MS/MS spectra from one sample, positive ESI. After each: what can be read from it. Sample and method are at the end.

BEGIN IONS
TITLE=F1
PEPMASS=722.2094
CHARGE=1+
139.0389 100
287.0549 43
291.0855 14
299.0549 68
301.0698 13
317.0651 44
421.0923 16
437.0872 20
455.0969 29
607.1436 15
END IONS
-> Best ion formula, uncertain: C36H36NO15+. Confidence 0.55. Eluted at 1.9 min.
Peak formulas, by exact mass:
m/z 139.0389 C7H7O3+
m/z 287.0549 C15H11O6+
m/z 291.0855 C15H15O6+
m/z 299.0549 C16H11O6+
m/z 301.0698 C16H13O6+
m/z 317.0651 C16H13O7+
m/z 421.0923 C23H17O8+
m/z 437.0872 C23H17O9+
m/z 455.0969 C23H19O10+
m/z 607.1436 C31H27O13+

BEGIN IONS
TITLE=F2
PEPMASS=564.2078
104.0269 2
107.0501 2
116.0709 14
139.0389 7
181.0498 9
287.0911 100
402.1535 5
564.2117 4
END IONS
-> Best ion formula, uncertain: C27H34NO12+. Confidence 0.69. Eluted at 4.3 min.
Peak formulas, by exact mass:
m/z 139.0389 C7H7O3+
m/z 181.0498 C9H9O4+
m/z 287.0911 C16H15O5+
m/z 402.1535 C21H24NO7+
m/z 564.2117 precursor

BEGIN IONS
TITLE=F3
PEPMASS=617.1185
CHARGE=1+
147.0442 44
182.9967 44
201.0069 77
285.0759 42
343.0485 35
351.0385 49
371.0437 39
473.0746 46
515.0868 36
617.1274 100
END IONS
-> No formula scored well. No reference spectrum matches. Eluted at 5.1 min.

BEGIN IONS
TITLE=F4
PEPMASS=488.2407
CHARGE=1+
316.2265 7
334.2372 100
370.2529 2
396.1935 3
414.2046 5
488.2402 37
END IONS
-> Ranked ion formulas (unconfirmed): C30H34NO5+, score 0.46; C28H35NNaO5+, score 0.28. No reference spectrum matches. Eluted at 5.1 min.

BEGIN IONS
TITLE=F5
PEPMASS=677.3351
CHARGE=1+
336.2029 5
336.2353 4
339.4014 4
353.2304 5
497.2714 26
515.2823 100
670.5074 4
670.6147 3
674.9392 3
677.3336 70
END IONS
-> Precursor loses C6H10O5 to 515.2823, C6H12O6 to 497.2714. No formula scored well. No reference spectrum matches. Eluted at 5.2 min.

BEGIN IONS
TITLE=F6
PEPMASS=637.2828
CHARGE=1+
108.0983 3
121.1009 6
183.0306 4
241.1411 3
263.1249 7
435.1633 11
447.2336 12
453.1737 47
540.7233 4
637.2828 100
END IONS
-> Best ion formula, uncertain: C30H46NaO13+. Confidence 0.51. Eluted at 6.1 min.
Peak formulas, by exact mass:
m/z 121.1009 C9H13+
m/z 241.1411 C11H22NaO4+
m/z 263.1249 C13H20NaO4+
m/z 447.2336 C23H36NaO7+
m/z 637.2828 precursor

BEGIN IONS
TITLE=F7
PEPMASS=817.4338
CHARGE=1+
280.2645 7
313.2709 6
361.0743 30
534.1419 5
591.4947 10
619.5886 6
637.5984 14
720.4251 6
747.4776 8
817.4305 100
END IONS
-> Best ion formula, uncertain: C42H66NaO14+. Eluted at 7.3 min.

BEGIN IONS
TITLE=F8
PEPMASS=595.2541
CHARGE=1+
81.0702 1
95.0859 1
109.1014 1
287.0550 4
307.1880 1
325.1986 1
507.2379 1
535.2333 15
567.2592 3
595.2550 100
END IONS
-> Precursor loses CO to 567.2592, C2H4O2 to 535.2333. Small ions: 95.0859 C7H11+, 81.0702 C6H9+. No formula scored well. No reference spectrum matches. Eluted at 7.8 min.

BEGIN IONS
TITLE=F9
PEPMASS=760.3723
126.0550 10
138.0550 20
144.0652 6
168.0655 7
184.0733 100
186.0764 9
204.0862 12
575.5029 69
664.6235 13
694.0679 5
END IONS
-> Small ions: 144.0652 C6H10NO3+, 126.0550 C6H8NO2+. No formula scored well. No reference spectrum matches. Eluted at 8.5 min.

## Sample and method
Sample origin: Robinia viscosa
Instrument: Orbitrap Fusion
Study design: Survey of n-butanol extracts of many plant species and tissues (leaf, stem, flower) collected from a botanical garden, analysed by LC-MS/MS for plant peptides and metabolites. Each species and tissue is mostly a single extract, so the design does not support matched comparisons.
This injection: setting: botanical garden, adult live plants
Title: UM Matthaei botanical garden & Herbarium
Tags: Plant peptides
